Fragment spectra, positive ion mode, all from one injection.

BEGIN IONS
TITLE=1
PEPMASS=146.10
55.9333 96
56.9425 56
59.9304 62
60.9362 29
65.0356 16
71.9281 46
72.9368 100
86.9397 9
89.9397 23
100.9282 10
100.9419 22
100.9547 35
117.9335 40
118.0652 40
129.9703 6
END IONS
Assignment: Likely inorganic or metal-containing ion. tR 216 s.

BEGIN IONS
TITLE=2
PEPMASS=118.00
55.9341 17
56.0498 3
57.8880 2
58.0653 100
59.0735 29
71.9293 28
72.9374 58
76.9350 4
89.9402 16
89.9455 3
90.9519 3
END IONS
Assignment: Likely inorganic or metal-containing ion. tR 217 s.

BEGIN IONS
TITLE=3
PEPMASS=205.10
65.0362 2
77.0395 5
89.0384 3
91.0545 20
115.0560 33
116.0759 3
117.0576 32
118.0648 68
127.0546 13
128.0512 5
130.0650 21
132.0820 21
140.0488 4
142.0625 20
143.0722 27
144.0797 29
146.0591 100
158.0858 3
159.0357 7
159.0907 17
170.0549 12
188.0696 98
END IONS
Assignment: Unknown. tR 217 s.

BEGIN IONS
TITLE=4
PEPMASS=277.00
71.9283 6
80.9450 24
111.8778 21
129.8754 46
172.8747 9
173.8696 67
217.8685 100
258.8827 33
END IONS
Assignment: Likely inorganic or metal-containing ion. This scan alone may not settle the call. tR 217 s.

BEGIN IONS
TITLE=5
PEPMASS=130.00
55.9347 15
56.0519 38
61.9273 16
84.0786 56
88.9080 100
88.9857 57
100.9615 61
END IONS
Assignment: Likely inorganic or metal-containing ion. tR 217 s.

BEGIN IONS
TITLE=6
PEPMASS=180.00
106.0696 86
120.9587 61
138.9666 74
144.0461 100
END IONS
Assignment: Likely inorganic or metal-containing ion. This scan alone may not settle the call. tR 217 s.

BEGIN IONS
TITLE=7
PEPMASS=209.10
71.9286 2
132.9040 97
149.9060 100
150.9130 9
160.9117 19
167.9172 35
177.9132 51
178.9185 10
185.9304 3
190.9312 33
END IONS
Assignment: Likely inorganic or metal-containing ion. tR 217 s.

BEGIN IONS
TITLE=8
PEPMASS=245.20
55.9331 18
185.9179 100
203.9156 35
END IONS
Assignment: Likely inorganic or metal-containing ion. This scan alone may not settle the call. tR 217 s.

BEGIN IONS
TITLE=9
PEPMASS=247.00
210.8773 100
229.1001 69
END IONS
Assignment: Likely inorganic or metal-containing ion. This scan alone may not settle the call. tR 217 s.

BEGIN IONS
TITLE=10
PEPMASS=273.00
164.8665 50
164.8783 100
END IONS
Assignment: Likely inorganic or metal-containing ion. This scan alone may not settle the call. tR 218 s.

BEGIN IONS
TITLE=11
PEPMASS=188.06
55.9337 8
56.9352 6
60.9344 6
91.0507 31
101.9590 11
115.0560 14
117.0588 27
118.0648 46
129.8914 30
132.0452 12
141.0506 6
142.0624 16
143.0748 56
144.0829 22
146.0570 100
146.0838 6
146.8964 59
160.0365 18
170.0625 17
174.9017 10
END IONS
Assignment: Likely inorganic or metal-containing ion. This scan alone may not settle the call. tR 218 s.

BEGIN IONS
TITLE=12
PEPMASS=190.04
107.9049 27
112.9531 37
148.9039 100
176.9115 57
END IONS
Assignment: Likely inorganic or metal-containing ion. This scan alone may not settle the call. tR 218 s.

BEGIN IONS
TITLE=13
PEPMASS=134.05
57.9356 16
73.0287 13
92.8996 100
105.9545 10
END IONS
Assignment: Likely inorganic or metal-containing ion. This scan alone may not settle the call. The spectrum may be mixed. tR 218 s.

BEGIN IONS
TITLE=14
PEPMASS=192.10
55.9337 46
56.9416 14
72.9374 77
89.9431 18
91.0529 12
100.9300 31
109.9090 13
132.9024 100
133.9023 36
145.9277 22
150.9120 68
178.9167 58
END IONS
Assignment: Likely inorganic or metal-containing ion. tR 219 s.

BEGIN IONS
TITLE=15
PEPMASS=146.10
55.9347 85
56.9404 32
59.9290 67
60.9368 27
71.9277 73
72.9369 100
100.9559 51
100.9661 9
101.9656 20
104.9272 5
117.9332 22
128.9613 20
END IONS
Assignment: Likely inorganic or metal-containing ion. tR 219 s.

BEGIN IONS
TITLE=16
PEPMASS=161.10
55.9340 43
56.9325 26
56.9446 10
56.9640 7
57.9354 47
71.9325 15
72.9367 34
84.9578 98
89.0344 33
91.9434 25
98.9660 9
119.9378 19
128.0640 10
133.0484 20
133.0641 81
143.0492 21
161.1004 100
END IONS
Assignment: Likely inorganic or metal-containing ion. This scan alone may not settle the call. tR 219 s.

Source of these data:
Instrument: ABI Sciex 5600 TripleTOF
Run type: standard
Sample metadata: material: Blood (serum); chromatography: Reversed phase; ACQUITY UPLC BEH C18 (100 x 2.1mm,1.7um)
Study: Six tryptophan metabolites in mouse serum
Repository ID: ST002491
